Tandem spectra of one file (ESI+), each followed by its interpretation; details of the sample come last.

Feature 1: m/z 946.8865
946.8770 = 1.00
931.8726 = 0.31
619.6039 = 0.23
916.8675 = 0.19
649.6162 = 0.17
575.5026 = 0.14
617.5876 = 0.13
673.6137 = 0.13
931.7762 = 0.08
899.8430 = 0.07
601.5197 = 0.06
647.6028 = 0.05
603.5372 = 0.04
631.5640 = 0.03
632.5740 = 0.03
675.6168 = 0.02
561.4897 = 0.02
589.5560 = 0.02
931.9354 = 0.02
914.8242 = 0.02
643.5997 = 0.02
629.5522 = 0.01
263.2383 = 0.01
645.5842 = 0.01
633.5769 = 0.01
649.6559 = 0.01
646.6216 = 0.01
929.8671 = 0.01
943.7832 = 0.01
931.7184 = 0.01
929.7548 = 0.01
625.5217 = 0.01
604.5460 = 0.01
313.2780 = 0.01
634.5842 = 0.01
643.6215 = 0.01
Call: Ion formula C60H116NO6+; adduct and structure open. A better scan would help confirm this. Estimated probability 0.94. Retention time: 680 s.
Peaks:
- 263.2383: C18H31O+
- 561.4897: C36H65O4+
- 575.5026: C37H67O4+
- 589.5560: C39H73O3+
- 603.5372: C39H71O4+
- 617.5876: C41H77O3+
- 619.6039: C41H79O3+
- 631.5640: C41H75O4+
- 643.5997: C43H79O3+
- 645.5842: C42H77O4+
- 647.6028: C42H79O4+
- 649.6162: C42H81O4+
- 673.6137: C44H81O4+
- 899.8430: C59H111O5+
- 916.8675: C59H114NO5+
- 946.8770: C60H116NO6+ (precursor)

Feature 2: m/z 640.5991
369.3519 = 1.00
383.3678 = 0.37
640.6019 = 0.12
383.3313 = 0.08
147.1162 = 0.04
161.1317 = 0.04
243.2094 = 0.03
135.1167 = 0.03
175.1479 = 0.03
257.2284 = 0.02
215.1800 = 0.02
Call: C43H78NO2+; most likely C43H74O2 as [M+NH4]+. No structure assigned. A better scan would help confirm this. Estimated probability 0.71. Retention time: 646 s.
Peaks:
- 147.1162: C11H15+
- 161.1317: C12H17+
- 369.3519: C27H45+
- 383.3313: C27H43O+
- 383.3678: C28H47+
- 640.6019: C43H78NO2+ (precursor)

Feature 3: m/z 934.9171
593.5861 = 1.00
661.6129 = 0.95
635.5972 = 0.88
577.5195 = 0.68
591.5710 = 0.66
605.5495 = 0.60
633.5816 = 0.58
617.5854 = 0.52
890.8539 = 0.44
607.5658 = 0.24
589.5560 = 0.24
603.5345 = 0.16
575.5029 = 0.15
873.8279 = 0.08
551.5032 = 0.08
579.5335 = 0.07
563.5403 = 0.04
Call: Tentative composition C60H120NO5+. Retention time: 677 s.

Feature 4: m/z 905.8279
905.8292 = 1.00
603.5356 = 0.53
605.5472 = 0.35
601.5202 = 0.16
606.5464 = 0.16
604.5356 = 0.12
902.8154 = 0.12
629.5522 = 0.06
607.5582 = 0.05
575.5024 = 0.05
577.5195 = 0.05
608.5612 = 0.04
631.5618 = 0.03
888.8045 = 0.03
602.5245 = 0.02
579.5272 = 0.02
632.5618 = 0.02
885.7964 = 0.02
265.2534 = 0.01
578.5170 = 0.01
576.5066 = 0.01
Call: Tentative composition C56H109N2O6+. Another ion of the same compound would help confirm this. Estimated probability 0.77. Retention time: 644 s.
Peaks:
- 601.5202: C34H69N2O6+
- 606.5464: C38H72NO4+
- 608.5612: C38H74NO4+
- 631.5618: C36H75N2O6+
- 888.8045: C56H106NO6+
- 905.8292: C56H109N2O6+ (precursor)

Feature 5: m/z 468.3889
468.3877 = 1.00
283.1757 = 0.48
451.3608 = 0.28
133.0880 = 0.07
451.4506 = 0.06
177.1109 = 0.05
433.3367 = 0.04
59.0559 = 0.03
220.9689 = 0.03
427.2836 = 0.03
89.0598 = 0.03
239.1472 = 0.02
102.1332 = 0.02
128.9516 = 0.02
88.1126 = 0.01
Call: Tentative composition C24H54NO7+. This spectrum alone may not be enough to confirm it. Estimated probability 0.75. Retention time: 959 s.
Peaks:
- 283.1757: C12H27O7+
- 451.3608: C24H51O7+
- 468.3877: C24H54NO7+ (precursor)

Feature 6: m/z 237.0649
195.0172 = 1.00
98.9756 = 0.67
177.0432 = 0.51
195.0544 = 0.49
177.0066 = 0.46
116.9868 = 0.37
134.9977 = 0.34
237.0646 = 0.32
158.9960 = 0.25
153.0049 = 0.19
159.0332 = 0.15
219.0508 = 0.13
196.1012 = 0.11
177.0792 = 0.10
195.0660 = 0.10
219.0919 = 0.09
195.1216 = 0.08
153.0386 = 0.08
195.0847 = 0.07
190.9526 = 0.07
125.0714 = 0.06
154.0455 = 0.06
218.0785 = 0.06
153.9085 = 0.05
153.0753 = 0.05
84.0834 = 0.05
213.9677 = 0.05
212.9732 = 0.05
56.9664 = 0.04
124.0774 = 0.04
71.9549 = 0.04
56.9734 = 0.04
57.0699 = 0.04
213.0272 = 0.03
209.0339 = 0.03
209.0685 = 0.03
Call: Reads as metal adduct ion. Estimated probability 0.68. Retention time: 1090 s.

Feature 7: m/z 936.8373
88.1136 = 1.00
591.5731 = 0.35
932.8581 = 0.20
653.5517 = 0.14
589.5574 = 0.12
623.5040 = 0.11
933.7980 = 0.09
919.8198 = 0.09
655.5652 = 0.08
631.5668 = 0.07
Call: Tentative composition C61H110NO5+. Retention time: 657 s.

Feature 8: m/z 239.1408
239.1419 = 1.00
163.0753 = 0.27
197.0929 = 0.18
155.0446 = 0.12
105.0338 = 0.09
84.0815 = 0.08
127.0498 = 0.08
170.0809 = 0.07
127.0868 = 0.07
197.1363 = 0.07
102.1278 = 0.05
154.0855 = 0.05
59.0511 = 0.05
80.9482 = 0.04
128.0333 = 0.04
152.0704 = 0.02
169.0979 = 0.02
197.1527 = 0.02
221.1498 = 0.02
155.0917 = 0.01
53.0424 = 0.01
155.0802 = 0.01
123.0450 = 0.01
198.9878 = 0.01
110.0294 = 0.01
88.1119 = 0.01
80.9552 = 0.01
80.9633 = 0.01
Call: Mass differences fit C3H6 to 197.0929. Small ions: 102.1278 C6H16N+, 84.0815 C5H10N+. Often a marker: 84.0815 (lysine or pipecolate immonium); isomers are possible. Formula candidates: C12H19N2O3+ 0.11. Retention time: 741 s.

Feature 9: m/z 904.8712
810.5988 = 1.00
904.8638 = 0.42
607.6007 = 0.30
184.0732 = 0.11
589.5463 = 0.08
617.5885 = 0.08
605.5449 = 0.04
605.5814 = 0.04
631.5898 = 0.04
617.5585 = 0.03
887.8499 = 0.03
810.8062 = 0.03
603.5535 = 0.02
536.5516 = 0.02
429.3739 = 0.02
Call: Tentative composition C58H114NO5+. A better scan would help confirm this. Some main peaks are unassigned, so the spectrum may be mixed. Retention time: 687 s.

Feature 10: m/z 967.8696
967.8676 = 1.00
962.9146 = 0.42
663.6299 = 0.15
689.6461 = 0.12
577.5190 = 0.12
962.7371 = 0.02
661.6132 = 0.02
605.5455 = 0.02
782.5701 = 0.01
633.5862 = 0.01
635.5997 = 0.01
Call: Ion formula C61H116NaO6+; adduct and structure open. Another ion of the same compound would help confirm this. Retention time: 701 s.

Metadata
Source: Mus musculus
Study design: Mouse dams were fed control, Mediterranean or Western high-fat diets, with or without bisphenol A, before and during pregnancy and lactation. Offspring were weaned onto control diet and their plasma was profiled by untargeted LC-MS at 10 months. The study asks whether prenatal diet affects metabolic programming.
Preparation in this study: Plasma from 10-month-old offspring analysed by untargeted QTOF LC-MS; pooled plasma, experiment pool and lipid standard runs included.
Sample metadata: material: plasma; time: 10 months; treatment: maternal control diet plus BPA
Title: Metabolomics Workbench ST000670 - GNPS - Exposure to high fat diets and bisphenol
